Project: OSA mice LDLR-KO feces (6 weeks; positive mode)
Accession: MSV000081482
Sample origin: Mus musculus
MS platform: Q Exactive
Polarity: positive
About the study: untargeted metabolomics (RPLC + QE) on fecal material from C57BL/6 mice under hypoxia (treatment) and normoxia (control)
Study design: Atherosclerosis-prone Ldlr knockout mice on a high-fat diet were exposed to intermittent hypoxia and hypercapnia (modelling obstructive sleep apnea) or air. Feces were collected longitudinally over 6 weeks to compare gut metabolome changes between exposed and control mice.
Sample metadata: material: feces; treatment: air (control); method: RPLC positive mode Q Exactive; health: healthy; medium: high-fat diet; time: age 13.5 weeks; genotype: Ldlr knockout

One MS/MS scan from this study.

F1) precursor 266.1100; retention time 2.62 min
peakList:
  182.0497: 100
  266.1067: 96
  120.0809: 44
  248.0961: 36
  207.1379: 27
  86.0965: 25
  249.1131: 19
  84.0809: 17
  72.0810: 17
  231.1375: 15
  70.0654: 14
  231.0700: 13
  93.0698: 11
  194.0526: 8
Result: Low-mass fragments fit 86.0965 C5H12N+, 84.0809 C5H10N+, 72.0810 C4H10N+, 70.0654 C4H8N+. Often a marker: 86.0965 (leucine or isoleucine immonium), 84.0809 (lysine or pipecolate immonium); isomers are possible. No formula scored well. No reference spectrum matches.
